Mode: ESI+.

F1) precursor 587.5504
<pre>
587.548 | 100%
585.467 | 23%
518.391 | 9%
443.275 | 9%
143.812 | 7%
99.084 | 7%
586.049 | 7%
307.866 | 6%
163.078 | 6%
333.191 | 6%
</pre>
Ion formula probably C36H72N2NaO2+. Another ion of the same compound would help confirm this. It comes off at 536 s.

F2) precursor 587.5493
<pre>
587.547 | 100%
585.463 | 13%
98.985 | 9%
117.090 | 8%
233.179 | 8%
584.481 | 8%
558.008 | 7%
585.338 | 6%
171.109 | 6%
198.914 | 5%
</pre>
Ion formula probably C36H72N2NaO2+. Another ion of the same compound would help confirm this. It comes off at 536 s.

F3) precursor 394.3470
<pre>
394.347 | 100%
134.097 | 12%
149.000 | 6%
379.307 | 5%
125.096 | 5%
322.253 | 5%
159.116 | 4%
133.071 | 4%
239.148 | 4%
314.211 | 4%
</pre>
[M+H]+ of C28H43N; best candidate, uncertain: DODPA, CC(C)(C)CC(C)(C)c1ccc(Nc2ccc(C(C)(C)CC(C)(C)C)cc2)cc1. It comes off at 542 s.

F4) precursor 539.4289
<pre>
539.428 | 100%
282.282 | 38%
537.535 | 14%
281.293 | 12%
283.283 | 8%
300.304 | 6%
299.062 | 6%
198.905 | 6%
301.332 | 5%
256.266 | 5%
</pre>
Ion formula probably C30H60NaO6+. Another ion of the same compound would help confirm this. It comes off at 552 s.

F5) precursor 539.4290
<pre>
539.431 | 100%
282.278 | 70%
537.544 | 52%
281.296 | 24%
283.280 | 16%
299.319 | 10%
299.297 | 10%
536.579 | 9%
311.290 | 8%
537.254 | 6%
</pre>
Ion formula probably C30H60NaO6+. Another ion of the same compound would help confirm this. Much of the strong signal is not assigned to this ion. It comes off at 553 s.

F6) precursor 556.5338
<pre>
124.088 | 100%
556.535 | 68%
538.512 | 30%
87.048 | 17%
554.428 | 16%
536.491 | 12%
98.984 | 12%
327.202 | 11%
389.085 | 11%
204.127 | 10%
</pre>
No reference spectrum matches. No formula scored well. It comes off at 557 s.

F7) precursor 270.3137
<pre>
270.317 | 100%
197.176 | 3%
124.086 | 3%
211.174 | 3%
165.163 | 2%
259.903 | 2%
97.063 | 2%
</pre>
Ion formula probably C18H40N+. This scan alone may not settle the call. It comes off at 559 s.

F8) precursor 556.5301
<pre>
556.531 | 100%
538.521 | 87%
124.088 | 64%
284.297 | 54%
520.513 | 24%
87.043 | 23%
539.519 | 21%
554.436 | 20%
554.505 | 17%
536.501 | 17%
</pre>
Composition C34H70NO4+; not identified further. This scan alone may not settle the call. It comes off at 562 s.

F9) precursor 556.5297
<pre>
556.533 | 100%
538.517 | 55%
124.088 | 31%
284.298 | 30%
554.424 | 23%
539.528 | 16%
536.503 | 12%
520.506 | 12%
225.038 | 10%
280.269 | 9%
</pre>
Tentatively the lipid Cer 34:0;O3 (C34H69NO4, [M+H]+). It comes off at 562 s.

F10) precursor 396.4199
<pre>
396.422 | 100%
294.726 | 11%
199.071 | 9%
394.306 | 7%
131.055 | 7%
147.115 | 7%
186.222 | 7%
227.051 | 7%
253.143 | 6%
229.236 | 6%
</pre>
Ion formula probably C26H54NO+. This scan alone may not settle the call. It comes off at 563 s.

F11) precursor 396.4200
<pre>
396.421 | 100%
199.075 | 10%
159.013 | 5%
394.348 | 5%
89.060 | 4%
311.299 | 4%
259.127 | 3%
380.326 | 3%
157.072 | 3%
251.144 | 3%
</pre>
Ion formula probably C26H54NO+. This scan alone may not settle the call. It comes off at 564 s.

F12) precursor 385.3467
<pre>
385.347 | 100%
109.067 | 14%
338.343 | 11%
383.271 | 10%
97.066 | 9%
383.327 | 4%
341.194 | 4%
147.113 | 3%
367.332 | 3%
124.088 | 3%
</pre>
Ion formula probably C27H45O+. It comes off at 565 s.

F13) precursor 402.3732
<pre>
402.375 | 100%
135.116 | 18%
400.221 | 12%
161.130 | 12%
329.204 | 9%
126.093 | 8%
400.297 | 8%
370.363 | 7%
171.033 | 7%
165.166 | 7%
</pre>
Ion formula probably C27H48NO+. It comes off at 565 s.

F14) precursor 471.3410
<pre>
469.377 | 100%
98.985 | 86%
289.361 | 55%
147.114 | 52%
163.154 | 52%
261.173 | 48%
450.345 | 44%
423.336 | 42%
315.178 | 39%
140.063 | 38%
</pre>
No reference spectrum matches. No formula scored well. Precursor loses CH4S to 423.336. Low-mass fragments fit 163.154 C6H19N4O+. It comes off at 566 s.

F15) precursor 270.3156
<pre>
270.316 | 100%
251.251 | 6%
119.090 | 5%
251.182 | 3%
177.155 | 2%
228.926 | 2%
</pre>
Composition C18H40N+; not identified further. It comes off at 571 s.

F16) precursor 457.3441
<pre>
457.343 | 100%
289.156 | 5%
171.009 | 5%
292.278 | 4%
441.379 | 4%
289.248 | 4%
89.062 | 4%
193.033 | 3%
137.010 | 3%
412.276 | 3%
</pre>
Ion formula probably C28H45N2O3+. This scan alone may not settle the call. It comes off at 575 s.

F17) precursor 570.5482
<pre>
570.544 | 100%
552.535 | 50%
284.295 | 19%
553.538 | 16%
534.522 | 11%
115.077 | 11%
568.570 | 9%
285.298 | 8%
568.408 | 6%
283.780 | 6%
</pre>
Ion formula probably C35H72NO4+. It comes off at 575 s.

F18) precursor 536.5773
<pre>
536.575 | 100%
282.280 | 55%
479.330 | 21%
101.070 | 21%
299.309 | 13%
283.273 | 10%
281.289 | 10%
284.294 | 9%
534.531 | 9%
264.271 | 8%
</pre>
Ion formula probably C36H74NO+. It comes off at 576 s.

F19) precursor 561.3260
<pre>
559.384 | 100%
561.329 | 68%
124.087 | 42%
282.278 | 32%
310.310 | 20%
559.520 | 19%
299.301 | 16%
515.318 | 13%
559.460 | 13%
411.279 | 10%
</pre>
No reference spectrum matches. No formula scored well. It comes off at 576 s.

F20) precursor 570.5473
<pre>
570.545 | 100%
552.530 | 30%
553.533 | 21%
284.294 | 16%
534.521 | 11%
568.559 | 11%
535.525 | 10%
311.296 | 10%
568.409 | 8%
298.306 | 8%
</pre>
Ion formula probably C35H72NO4+. It comes off at 580 s.

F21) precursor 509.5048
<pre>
254.249 | 100% = C16H32NO+
282.278 | 81% = C18H36NO+
509.508 | 64% = C32H65N2O2+ precursor
283.287 | 40%
133.086 | 30%
98.985 | 21%
255.246 | 17%
89.060 | 13%
253.270 | 12%
271.266 | 10%
</pre>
Ion formula probably C32H65N2O2+. This scan alone may not settle the call. (p = 0.80). It comes off at 581 s.

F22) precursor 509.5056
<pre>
509.503 | 100% = C32H65N2O2+ precursor
282.280 | 81% = C18H36NO+
254.248 | 63% = C16H32NO+
299.305 | 37% = C18H39N2O+
255.254 | 33%
283.280 | 27%
271.276 | 20% = C16H35N2O+
281.297 | 17% = C18H37N2+
283.177 | 9%
253.262 | 8%
</pre>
[M+H]+ of C32H64N2O2; probably N-[2-(tetradecanoylamino)ethyl]hexadecanamide, CCCCCCCCCCCCCCCC(=O)NCCNC(=O)CCCCCCCCCCCCC or a near isomer. (p = 0.72). It comes off at 582 s.
Structure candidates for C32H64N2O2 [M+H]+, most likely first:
N-[2-(tetradecanoylamino)ethyl]hexadecanamide, CCCCCCCCCCCCCCCC(=O)NCCNC(=O)CCCCCCCCCCCCC, p=0.72
something else, p=0.28

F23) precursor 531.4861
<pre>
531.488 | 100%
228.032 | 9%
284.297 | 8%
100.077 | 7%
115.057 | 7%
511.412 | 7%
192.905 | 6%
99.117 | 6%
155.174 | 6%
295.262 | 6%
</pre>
Composition C32H64N2NaO2+; not identified further. Another ion of the same compound would help confirm this. It comes off at 582 s.

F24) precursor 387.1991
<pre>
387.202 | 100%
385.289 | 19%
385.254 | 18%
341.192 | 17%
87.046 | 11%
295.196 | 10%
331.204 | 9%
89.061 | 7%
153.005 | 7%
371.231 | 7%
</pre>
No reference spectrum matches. No formula scored well. Precursor loses CH2O2 to 341.192. It comes off at 592 s.

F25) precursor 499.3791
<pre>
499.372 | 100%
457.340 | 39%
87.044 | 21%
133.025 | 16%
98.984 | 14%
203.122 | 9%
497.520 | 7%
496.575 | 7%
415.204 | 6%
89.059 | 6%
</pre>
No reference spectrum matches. No formula scored well. Low-mass fragments fit 89.059 C4H9O2+, 87.044 C4H7O2+. It comes off at 594 s.

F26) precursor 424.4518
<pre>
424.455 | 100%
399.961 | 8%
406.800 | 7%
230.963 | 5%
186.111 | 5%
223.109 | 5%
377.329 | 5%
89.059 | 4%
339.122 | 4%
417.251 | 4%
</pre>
Ion formula probably C28H58NO+. This scan alone may not settle the call. It comes off at 598 s.

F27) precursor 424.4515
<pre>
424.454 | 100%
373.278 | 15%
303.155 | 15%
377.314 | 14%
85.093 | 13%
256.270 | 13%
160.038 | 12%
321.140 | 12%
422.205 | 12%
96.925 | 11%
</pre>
Ion formula probably C28H58NO+. This scan alone may not settle the call. It comes off at 600 s.

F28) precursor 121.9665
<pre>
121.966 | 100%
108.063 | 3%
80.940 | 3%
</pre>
Likely inorganic or metal-containing ion. This scan alone may not settle the call. (p = 0.74). It comes off at 621 s.

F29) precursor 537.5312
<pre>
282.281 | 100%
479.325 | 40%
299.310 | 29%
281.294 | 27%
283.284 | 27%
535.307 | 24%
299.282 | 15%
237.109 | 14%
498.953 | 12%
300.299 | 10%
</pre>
Ion formula probably C34H69N2O2+. This scan alone may not settle the call. It comes off at 625 s.

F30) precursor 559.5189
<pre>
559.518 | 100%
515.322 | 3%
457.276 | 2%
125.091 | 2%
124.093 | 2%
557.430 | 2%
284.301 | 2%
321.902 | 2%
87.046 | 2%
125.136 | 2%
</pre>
Ion formula probably C34H68N2NaO2+. Another ion of the same compound would help confirm this. It comes off at 626 s.

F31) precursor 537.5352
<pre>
282.280 | 100% = C18H36NO+
537.540 | 48% = C34H69N2O2+ precursor
283.279 | 34%
299.307 | 28% = C18H39N2O+
311.297 | 12%
281.299 | 8%
520.520 | 5%
80.936 | 5%
479.325 | 5%
229.198 | 4%
</pre>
Tentatively N-[2-(hexadecanoylamino)ethyl]hexadecanamide, CCCCCCCCCCCCCCCC(=O)NCCNC(=O)CCCCCCCCCCCCCCC or a related isomer (C34H68N2O2, [M+H]+). Likely class: Fatty Acyls. This scan alone may not settle the call. (p = 0.59). It comes off at 626 s.
Structure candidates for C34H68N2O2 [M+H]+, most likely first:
N-[2-(hexadecanoylamino)ethyl]hexadecanamide, CCCCCCCCCCCCCCCC(=O)NCCNC(=O)CCCCCCCCCCCCCCC, p=0.59
something else, p=0.41

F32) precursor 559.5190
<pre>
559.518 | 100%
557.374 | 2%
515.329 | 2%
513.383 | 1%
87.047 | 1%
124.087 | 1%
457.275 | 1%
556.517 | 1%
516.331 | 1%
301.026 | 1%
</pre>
Ion formula probably C34H68N2NaO2+. Another ion of the same compound would help confirm this. It comes off at 627 s.

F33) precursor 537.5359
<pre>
282.280 | 100% = C18H36NO+
537.535 | 33% = C34H69N2O2+ precursor
299.308 | 24%
283.282 | 21%
281.296 | 14% = C18H37N2+
</pre>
Tentatively N-[2-(hexadecanoylamino)ethyl]hexadecanamide, CCCCCCCCCCCCCCCC(=O)NCCNC(=O)CCCCCCCCCCCCCCC or a related isomer (C34H68N2O2, [M+H]+). This scan alone may not settle the call. (p = 0.59). It comes off at 627 s.
Structure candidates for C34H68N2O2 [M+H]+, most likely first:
N-[2-(hexadecanoylamino)ethyl]hexadecanamide, CCCCCCCCCCCCCCCC(=O)NCCNC(=O)CCCCCCCCCCCCCCC, p=0.59
something else, p=0.41

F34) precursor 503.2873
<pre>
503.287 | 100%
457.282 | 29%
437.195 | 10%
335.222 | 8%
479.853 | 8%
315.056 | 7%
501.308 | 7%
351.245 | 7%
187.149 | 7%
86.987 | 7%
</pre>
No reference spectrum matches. No formula scored well. Precursor loses CH2O2 to 457.282. It comes off at 628 s.

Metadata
Organism or sample type: Homo sapiens
Mass spectrometer: maXis
Study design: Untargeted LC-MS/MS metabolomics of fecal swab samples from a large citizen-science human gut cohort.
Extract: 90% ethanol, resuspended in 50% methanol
Material: feces
Clinical group: healthy
Dataset: AmericanGut3K dataset
Repository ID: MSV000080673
